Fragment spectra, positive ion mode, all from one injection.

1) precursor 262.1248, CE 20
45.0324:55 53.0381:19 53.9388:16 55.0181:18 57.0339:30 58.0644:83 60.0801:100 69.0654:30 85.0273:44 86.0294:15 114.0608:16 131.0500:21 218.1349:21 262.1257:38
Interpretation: Mass differences fit CO2 to 218.1349. Tentative composition C11H20NO6+. Elutes at 2.7 min.

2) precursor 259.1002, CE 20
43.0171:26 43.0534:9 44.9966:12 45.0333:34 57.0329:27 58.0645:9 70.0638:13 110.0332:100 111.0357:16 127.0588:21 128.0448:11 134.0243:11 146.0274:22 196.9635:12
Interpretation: Mass differences fit C5H8O4 to 127.0588. [M+H]+ of C9H14N4O5; best candidate, uncertain: Acadesine, NC(=O)c1ncn(C2OC(CO)C(O)C2O)c1N. This scan alone may not settle the call. Elutes at 2.7 min.
Candidates for C9H14N4O5 [M+H]+, with the chance of each: Acadesine, NC(=O)c1ncn(C2OC(CO)C(O)C2O)c1N 0.56; NC(=O)c1c(N)ncn1C1OC(CO)C(O)C1O 0.03; other 0.41

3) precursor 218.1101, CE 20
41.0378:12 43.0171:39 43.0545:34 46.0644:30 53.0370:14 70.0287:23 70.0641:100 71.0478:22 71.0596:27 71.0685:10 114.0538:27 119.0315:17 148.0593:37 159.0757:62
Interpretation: [M+H]+ of C8H15N3O4, probably Acetylcitrulline, CC(=O)NC(CCCNC(N)=O)C(=O)O. Class: Carboxylic acids and derivatives. Elutes at 2.7 min.
Candidates for C8H15N3O4 [M+H]+, with the chance of each: Acetylcitrulline, CC(=O)NC(CCCNC(N)=O)C(=O)O 0.71; other 0.29

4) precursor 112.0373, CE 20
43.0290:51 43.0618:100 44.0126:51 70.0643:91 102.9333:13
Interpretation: Ion formula C5H6NO2+; adduct and structure open. This scan alone may not settle the call. Much of the strong signal is not assigned to this ion. Elutes at 2.7 min.

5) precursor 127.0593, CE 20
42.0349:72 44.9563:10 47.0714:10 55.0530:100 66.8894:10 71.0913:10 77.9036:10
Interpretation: Tentative composition C4H7N4O+. This scan alone may not settle the call. Elutes at 2.7 min.

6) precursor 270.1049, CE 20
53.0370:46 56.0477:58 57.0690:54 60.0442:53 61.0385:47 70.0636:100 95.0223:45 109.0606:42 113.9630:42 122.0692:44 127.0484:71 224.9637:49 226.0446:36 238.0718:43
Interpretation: Tentative composition C9H17N3NaO5+. This ion alone may not settle the call. Elutes at 2.7 min.

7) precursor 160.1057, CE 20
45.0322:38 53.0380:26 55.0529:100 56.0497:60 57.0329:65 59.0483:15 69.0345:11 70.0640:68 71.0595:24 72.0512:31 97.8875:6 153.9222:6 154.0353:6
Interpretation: Ion C6H14N3O2+, likely [M+H]+ of C6H13N3O2; structure open. This scan alone may not settle the call. Elutes at 2.7 min.
Candidates for C6H13N3O2 [M+H]+, with the chance of each: delta-guanidinovaleric acid, N=C(N)NCCCCC(=O)O 0.26; other 0.74

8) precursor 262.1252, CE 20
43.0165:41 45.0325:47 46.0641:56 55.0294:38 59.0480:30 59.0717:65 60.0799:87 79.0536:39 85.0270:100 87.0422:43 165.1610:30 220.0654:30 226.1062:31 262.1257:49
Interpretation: Mass differences fit 2 H2O to 226.1062, C8H13NO5 to 59.0480. Tentative composition C11H20NO6+. This scan alone may not settle the call. Elutes at 2.7 min.

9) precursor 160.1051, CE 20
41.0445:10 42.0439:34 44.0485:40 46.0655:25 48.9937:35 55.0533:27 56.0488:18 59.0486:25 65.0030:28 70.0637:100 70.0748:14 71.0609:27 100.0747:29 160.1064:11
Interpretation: Ion C6H14N3O2+, likely [M+H]+ of C6H13N3O2; structure open. This scan alone may not settle the call. Elutes at 2.7 min.
Candidates for C6H13N3O2 [M+H]+, with the chance of each: delta-guanidinovaleric acid, N=C(N)NCCCCC(=O)O 0.23; other 0.77

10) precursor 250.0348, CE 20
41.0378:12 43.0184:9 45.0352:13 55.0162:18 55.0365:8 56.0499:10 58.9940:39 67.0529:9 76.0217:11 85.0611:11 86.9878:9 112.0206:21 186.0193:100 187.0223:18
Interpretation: Mass differences fit CH2O2 + H2O to 186.0193. Tentative composition C8H12NO6S+. This scan alone may not settle the call. Elutes at 2.7 min.

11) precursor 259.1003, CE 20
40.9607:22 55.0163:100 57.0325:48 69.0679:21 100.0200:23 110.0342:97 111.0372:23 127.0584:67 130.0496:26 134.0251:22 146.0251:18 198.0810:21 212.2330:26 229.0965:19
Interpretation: Mass differences fit C5H8O4 to 127.0584. Assigned ions: 130.0496 C5H8NO3+, 110.0342 C4H4N3O+, 69.0679 C5H9+, 57.0325 C3H5O+. Tentative composition C9H15N4O5+. Elutes at 2.7 min.
Candidates for C9H14N4O5 [M+H]+, with the chance of each: Acadesine, NC(=O)c1ncn(C2OC(CO)C(O)C2O)c1N 0.22; other 0.78

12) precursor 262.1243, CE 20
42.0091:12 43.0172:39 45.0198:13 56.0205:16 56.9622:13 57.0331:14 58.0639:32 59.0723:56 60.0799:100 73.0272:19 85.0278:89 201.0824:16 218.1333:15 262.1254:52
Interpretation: Mass differences fit CO2 to 218.1333. Tentative composition C11H20NO6+. This scan alone may not settle the call. Elutes at 2.7 min.

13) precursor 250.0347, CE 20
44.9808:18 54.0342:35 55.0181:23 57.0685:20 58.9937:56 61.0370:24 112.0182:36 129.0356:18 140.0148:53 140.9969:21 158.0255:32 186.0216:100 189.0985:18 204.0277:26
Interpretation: Tentative composition C8H12NO6S+. This scan alone may not settle the call. Elutes at 2.7 min.

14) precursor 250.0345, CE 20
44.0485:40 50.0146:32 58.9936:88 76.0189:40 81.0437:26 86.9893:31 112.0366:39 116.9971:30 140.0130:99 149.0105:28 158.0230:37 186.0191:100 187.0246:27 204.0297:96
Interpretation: Mass differences fit CH2O2 to 204.0297, CH2O2 + H2O to 186.0191. Tentative composition C8H12NO6S+. This scan alone may not settle the call. Elutes at 2.7 min.

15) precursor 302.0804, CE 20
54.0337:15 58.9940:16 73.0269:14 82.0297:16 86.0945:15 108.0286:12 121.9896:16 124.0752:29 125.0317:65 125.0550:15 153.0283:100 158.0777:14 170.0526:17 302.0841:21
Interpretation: Fragments with one fitting formula: 86.0945 C5H12N+, 82.0297 C4H4NO+, 73.0269 C3H5O2+, 54.0337 C3H4N+. Elutes at 2.7 min.

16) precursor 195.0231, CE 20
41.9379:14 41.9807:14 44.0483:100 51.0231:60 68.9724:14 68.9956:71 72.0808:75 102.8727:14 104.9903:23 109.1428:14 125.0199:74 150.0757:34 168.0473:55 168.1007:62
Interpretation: Tentative composition C7H8NaO5+. This ion alone may not settle the call. Much of the strong signal is not assigned to this ion. Elutes at 2.7 min.

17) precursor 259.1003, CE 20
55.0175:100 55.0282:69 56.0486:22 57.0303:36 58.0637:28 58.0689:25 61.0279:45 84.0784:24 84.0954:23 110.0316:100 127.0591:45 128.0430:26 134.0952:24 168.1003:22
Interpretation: Mass differences fit C5H8O4 to 127.0591. Tentatively Acadesine, NC(=O)c1ncn(C2OC(CO)C(O)C2O)c1N or a related isomer (C9H14N4O5, [M+H]+). Elutes at 2.7 min.
Candidates for C9H14N4O5 [M+H]+, with the chance of each: Acadesine, NC(=O)c1ncn(C2OC(CO)C(O)C2O)c1N 0.34; other 0.66

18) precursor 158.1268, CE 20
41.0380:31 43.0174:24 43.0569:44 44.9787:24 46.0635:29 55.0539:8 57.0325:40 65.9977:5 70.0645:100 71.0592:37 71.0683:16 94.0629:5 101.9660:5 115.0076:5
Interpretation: Fragments: 71.0592 C3H7N2+, 70.0645 C4H8N+, 57.0325 C3H5O+, 46.0635 C2H8N+, 43.0174 C2H3O+, 41.0380 C3H5+. Ion C7H16N3O+, likely [M+H]+ of C7H15N3O; structure open. Elutes at 2.7 min.

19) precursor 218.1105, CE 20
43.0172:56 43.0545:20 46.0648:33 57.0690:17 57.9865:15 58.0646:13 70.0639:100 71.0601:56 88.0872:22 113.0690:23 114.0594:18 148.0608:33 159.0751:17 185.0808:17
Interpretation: Fragment formulas: 71.0601 C3H7N2+, 70.0639 C4H8N+, 46.0648 C2H8N+, 43.0172 C2H3O+. [M+H]+ of C8H15N3O4; best candidate, uncertain: Acetylcitrulline, CC(=O)NC(CCCNC(N)=O)C(=O)O. Class: Carboxylic acids and derivatives. Elutes at 2.7 min.
Candidates for C8H15N3O4 [M+H]+, with the chance of each: Acetylcitrulline, CC(=O)NC(CCCNC(N)=O)C(=O)O 0.69; other 0.31

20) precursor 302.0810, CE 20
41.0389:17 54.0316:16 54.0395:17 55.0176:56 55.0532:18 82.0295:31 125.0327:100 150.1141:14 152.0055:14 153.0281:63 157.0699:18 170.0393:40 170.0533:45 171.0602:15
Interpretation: Mass differences fit C5H8O4 to 170.0393. Fragments with one fitting formula: 170.0533 C6H8N3O3+, 82.0295 C4H4NO+, 55.0532 C4H7+, 55.0176 C3H3O+, 41.0389 C3H5+. Elutes at 2.7 min.

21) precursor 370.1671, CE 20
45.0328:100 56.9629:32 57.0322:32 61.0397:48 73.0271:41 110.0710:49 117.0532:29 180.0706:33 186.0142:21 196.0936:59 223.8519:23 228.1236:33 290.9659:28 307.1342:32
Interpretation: Fragments with one fitting formula: 117.0532 C5H9O3+, 73.0271 C3H5O2+, 57.0322 C3H5O+, 45.0328 C2H5O+. Elutes at 2.7 min.

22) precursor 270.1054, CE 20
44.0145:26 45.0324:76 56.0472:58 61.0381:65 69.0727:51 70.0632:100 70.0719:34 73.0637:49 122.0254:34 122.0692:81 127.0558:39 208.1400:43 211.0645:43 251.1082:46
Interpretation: Tentative composition C9H17N3NaO5+. This ion alone may not settle the call. Elutes at 2.7 min.

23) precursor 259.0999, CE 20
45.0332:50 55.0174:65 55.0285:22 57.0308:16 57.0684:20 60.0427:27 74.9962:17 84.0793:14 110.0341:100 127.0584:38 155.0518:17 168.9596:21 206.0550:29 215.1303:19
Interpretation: Mass differences fit C5H8O4 to 127.0584. [M+H]+ of C9H14N4O5; best candidate, uncertain: Acadesine, NC(=O)c1ncn(C2OC(CO)C(O)C2O)c1N. This scan alone may not settle the call. Elutes at 2.7 min.
Candidates for C9H14N4O5 [M+H]+, with the chance of each: Acadesine, NC(=O)c1ncn(C2OC(CO)C(O)C2O)c1N 0.53; other 0.47

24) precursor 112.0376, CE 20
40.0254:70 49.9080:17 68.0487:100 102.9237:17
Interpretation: Mass differences fit CO2 to 68.0487. Tentative composition C5H6NO2+. Much of the strong signal is not assigned to this ion. Elutes at 2.7 min.

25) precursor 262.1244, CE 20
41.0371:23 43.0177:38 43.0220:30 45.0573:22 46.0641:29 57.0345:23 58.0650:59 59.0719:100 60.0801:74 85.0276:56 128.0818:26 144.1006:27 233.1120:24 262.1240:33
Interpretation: A weak lead: CAR 4:1;O2, C11H19NO6, [M+H]+. This scan alone may not settle the call. Elutes at 2.7 min.

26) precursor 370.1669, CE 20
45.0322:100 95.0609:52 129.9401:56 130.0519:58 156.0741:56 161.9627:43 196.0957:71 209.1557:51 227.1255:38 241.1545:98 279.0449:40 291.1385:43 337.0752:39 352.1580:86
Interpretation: Mass differences fit H2O to 352.1580. Fragments with one fitting formula: 95.0609 C5H7N2+, 45.0322 C2H5O+. Elutes at 2.7 min.

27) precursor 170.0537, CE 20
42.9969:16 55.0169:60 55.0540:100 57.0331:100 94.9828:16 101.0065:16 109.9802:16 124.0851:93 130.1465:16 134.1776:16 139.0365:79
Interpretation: Fragments with one fitting formula: 57.0331 C3H5O+, 55.0169 C3H3O+. Elutes at 2.7 min.

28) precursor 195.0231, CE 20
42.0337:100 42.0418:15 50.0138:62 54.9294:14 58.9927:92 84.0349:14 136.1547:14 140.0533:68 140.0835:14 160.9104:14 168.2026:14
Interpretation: Tentative composition C7H8NaO5+. This ion alone may not settle the call. Much of the strong signal is not assigned to this ion. Elutes at 2.7 min.

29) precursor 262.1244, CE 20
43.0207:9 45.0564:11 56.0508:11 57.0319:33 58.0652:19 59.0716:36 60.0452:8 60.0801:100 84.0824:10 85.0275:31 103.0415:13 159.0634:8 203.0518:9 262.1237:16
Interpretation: Ion C11H20NO6+, likely [M+H]+ of C11H19NO6; structure open. This scan alone may not settle the call. Elutes at 2.7 min.

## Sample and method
Source: Homo sapiens
Acquired on: Bruker TIMS tof MS
Sample: material: urine; extract: FASP filtrate; factor: Metabolite peak Area; sample source: Urine; chromatography: Reversed phase; Bruker Intensity Solo 1.8 C18-2 (2.1 × 100 mm 1.8 μm 90 Å)
Data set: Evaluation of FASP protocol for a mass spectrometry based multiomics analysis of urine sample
